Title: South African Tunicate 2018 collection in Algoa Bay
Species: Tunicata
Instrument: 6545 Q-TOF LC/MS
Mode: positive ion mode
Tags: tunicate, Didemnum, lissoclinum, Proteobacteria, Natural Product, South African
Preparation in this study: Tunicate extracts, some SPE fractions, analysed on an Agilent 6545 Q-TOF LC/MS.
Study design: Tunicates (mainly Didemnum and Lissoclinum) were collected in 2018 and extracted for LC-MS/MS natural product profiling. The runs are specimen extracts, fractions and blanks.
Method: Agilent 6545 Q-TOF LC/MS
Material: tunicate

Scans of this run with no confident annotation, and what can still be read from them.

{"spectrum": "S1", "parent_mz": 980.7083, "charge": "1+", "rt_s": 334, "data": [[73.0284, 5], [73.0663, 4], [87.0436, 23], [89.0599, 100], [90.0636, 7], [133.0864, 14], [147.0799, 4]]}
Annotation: Likely formula C48H98O18 ([M+NH4]+, ion C48H102NO18+). This scan alone may not settle the call.
Ranked candidates for C48H98O18 [M+NH4]+: CCCCCCCCCCCCCCOCCOCCOCCOCCOCCOCCOCCOCCOCCOCCOCCOCCOCCOCCOCCOCCOCCO (0.24) | not listed (0.76)

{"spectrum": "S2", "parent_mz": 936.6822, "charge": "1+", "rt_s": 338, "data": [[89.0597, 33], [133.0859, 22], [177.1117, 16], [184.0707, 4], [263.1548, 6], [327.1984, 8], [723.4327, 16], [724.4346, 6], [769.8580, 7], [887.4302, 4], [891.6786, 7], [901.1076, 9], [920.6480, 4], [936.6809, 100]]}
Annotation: By mass alone: 133.0859 C6H13O3+, 89.0597 C4H9O2+. Possible markers: 133.0859 (polyethylene glycol unit), 89.0597 (polyethylene glycol unit).

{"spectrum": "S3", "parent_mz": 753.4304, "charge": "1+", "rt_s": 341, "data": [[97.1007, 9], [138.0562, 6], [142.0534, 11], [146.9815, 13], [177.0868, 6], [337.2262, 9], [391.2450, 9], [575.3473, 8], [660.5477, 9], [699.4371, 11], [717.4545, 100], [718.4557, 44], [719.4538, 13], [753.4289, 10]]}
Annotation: Losses from the precursor: HCl to 717.4545. By mass alone: 97.1007 C7H13+.

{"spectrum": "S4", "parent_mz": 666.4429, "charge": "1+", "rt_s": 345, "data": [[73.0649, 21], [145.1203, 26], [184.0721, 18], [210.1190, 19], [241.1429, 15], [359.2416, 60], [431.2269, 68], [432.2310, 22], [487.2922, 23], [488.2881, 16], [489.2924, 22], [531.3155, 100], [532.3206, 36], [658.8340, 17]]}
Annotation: By mass alone: 73.0649 C4H9O+.

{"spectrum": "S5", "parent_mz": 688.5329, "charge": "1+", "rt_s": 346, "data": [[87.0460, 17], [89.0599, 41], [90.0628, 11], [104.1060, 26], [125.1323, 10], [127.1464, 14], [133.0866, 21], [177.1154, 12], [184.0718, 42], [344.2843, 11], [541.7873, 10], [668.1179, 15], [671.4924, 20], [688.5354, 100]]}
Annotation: By mass alone: 133.0866 C6H13O3+, 125.1323 C9H17+, 89.0599 C4H9O2+. Possible markers: 133.0866 (polyethylene glycol unit), 89.0599 (polyethylene glycol unit).

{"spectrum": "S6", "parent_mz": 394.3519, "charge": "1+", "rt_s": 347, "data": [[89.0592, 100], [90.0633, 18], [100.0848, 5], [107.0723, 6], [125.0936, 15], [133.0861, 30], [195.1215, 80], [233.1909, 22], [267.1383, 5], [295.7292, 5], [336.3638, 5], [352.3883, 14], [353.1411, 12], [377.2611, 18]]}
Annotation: Likely formula C21H44O5 ([M+NH4]+, ion C21H48NO5+). Class: Organooxygen compounds. This scan alone may not settle the call.
Ranked candidates for C21H44O5 [M+NH4]+: 2-[2-[2-(2-tridecoxyethoxy)ethoxy]ethoxy]ethanol, CCCCCCCCCCCCCOCCOCCOCCOCCO (0.10) | 2-[2-[2-(2-tridecan-7-yloxyethoxy)ethoxy]ethoxy]ethanol, CCCCCCC(CCCCCC)OCCOCCOCCOCCO (0.05) | CCCCCCCCCCCC(C)OCCOCCOCCOCCO (in silico) (0.04) | not listed (0.81)

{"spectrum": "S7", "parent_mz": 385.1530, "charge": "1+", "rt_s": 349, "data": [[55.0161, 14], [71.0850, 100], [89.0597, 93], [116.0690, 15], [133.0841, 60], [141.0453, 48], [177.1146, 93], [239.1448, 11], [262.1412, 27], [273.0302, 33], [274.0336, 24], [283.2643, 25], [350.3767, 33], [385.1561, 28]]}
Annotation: By mass alone: 89.0597 C4H9O2+, 71.0850 C5H11+. Possible markers: 89.0597 (polyethylene glycol unit).

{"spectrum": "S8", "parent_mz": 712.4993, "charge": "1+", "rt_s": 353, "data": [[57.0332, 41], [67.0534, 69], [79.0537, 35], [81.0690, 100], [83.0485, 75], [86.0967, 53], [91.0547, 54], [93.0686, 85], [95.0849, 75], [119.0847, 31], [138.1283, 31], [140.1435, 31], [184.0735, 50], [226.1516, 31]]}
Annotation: By mass alone: 95.0849 C7H11+, 81.0690 C6H9+, 67.0534 C5H7+.

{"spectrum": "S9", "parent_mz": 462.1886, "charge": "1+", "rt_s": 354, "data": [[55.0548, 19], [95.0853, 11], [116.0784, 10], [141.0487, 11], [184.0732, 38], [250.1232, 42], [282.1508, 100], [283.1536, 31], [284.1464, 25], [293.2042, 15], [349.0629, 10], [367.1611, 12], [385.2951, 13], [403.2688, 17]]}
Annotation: By mass alone: 95.0853 C7H11+, 55.0548 C4H7+.

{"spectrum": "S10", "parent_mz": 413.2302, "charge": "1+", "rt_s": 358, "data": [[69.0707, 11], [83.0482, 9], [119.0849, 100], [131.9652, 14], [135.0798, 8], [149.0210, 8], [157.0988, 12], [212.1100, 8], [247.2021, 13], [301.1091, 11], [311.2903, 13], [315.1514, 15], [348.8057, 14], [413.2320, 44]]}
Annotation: Fragment formulas: 247.2021 C15H28NaO+, 119.0849 C9H11+, 83.0482 C5H7O+, 69.0707 C5H9+. Ion formula probably C23H34NaO5+.

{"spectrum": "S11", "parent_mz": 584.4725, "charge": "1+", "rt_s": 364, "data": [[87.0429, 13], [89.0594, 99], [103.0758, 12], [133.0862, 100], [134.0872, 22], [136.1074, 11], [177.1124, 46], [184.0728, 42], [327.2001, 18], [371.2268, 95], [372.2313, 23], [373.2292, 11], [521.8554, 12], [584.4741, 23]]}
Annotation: By mass alone: 133.0862 C6H13O3+, 103.0758 C5H11O2+, 89.0594 C4H9O2+. Possible markers: 133.0862 (polyethylene glycol unit), 89.0594 (polyethylene glycol unit).

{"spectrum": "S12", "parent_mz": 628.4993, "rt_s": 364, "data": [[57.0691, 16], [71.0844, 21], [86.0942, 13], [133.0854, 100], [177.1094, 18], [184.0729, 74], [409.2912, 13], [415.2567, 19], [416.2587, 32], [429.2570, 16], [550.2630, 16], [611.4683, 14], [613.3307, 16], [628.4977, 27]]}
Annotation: By mass alone: 57.0691 C4H9+.

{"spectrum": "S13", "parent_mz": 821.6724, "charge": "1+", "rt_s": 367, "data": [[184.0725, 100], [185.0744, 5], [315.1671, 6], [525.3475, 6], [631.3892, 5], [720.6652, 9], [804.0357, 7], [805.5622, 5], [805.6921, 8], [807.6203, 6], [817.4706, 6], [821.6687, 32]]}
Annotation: Assigned ions: 720.6652 C42H91NO5P+, 315.1671 C11H28N2O6P+. Ion formula probably C45H94N2O8P+. Class: Glycerophospholipids.

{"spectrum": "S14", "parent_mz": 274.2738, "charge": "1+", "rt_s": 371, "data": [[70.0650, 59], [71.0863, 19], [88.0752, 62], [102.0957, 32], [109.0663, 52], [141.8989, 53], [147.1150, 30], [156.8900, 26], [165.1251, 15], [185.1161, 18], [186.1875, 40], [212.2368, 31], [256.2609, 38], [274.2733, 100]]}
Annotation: Tentatively Lauryldiethanolamine, CCCCCCCCCCCCN(CCO)CCO or a related isomer (C16H35NO2, [M+H]+).

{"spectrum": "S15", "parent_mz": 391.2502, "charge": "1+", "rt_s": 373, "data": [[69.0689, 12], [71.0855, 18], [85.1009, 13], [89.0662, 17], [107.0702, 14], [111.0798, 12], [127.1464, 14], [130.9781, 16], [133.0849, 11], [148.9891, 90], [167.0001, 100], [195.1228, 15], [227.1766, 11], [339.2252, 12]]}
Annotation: By mass alone: 107.0702 C4H11O3+, 85.1009 C6H13+, 71.0855 C5H11+.

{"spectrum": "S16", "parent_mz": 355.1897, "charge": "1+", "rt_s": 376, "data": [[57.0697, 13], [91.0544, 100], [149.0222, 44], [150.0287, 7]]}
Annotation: By mass alone: 91.0544 C7H7+, 57.0697 C4H9+. Possible markers: 91.0544 (benzyl or tropylium).

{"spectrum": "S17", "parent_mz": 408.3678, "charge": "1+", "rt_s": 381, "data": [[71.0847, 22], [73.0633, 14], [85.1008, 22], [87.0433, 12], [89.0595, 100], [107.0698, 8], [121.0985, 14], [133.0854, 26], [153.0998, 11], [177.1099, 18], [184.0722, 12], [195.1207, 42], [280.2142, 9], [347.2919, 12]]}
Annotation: Main product ions: 107.0698 C4H11O3+, 87.0433 C4H7O2+, 85.1008 C6H13+, 71.0847 C5H11+. Likely formula C22H46O5 ([M+NH4]+, ion C22H50NO5+).
Ranked candidates for C22H46O5 [M+NH4]+: 2-[2-[2-(2-tetradecoxyethoxy)ethoxy]ethoxy]ethanol, CCCCCCCCCCCCCCOCCOCCOCCOCCO (0.38) | not listed (0.62)

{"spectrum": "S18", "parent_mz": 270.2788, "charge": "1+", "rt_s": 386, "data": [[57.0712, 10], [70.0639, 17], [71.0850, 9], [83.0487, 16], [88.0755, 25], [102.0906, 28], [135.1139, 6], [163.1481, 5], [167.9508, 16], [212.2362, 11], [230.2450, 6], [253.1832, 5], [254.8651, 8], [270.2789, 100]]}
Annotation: Fragments: 212.2362 C14H30N+, 102.0906 C5H12NO+, 88.0755 C4H10NO+, 83.0487 C5H7O+, 71.0850 C5H11+. Likely formula C17H35NO ([M+H]+, ion C17H36NO+).

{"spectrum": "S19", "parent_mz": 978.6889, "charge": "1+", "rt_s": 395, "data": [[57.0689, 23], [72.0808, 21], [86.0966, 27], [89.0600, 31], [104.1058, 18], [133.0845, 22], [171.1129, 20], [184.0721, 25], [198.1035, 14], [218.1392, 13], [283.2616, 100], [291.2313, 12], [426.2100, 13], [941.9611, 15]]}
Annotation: By mass alone: 89.0600 C4H9O2+, 86.0966 C5H12N+, 72.0808 C4H10N+. Possible markers: 89.0600 (polyethylene glycol unit).

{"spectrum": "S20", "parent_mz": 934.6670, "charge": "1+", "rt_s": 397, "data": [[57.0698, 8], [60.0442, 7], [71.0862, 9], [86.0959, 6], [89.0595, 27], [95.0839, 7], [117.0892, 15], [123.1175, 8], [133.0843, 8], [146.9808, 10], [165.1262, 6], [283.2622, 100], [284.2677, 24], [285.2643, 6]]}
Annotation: Fragment formulas: 283.2622 C18H35O2+, 123.1175 C9H15+, 89.0595 C4H9O2+, 71.0862 C5H11+, 60.0442 C2H6NO+, 57.0698 C4H9+. Ion formula probably C46H96NO17+.

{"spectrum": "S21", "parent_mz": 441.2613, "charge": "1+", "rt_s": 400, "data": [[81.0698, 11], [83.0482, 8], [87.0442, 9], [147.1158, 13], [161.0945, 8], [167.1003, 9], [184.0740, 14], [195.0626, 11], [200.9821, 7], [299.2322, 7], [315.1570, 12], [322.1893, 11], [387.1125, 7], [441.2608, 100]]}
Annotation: By mass alone: 87.0442 C4H7O2+, 81.0698 C6H9+.

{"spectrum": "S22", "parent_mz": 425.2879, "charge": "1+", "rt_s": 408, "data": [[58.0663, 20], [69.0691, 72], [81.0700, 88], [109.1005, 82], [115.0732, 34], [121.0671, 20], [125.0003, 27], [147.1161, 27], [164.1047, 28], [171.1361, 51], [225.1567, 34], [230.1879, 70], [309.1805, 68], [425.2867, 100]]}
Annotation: [M+Na]+ of C22H42O6, probably Triethylene glycol bis(2-ethylhexanoate), CCCCC(CC)C(=O)OCCOCCOCCOC(=O)C(CC)CCCC. Another ion of the same compound would help confirm this.

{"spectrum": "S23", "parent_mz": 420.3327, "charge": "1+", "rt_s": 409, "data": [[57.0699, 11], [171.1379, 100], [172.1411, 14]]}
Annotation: [M+NH4]+ of C22H42O6, probably Triethylene glycol bis(2-ethylhexanoate), CCCCC(CC)C(=O)OCCOCCOCCOC(=O)C(CC)CCCC.
Ranked candidates for C22H42O6 [M+NH4]+: Triethylene glycol bis(2-ethylhexanoate), CCCCC(CC)C(=O)OCCOCCOCCOC(=O)C(CC)CCCC (0.86) | not listed (0.14)

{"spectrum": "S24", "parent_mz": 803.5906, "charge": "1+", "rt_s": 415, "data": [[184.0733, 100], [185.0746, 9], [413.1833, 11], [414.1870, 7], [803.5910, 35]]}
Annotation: Ion formula probably C43H84N2O9P+.

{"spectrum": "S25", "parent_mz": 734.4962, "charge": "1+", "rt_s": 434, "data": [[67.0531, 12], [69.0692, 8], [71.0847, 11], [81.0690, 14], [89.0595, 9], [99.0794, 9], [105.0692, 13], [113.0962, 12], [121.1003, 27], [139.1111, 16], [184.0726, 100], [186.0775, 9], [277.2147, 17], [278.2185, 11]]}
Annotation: Fragment formulas: 277.2147 C18H29O2+, 139.1111 C9H15O+, 121.1003 C9H13+, 113.0962 C7H13O+, 105.0692 C8H9+, 81.0690 C6H9+. Ion formula probably C38H73NO10P+. Class: Glycerophospholipids.

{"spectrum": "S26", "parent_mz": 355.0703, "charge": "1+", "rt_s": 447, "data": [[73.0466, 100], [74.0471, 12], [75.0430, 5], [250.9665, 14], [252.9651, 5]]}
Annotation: Reads as siloxane background ion.

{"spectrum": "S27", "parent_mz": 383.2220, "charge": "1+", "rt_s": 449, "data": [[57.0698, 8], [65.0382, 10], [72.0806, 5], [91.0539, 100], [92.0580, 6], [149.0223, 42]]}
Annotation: By mass alone: 91.0539 C7H7+, 65.0382 C5H5+, 57.0698 C4H9+. Possible markers: 91.0539 (benzyl or tropylium).

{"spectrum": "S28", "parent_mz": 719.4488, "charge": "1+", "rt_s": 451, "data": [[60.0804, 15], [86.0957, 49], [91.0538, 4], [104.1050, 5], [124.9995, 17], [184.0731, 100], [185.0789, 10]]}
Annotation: By mass alone: 86.0957 C5H12N+, 60.0804 C3H10N+.

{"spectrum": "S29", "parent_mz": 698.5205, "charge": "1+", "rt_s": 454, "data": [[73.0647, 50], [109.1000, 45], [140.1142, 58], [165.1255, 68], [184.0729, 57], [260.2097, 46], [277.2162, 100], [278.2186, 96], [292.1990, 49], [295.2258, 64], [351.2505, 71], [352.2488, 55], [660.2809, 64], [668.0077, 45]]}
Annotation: Unassigned.
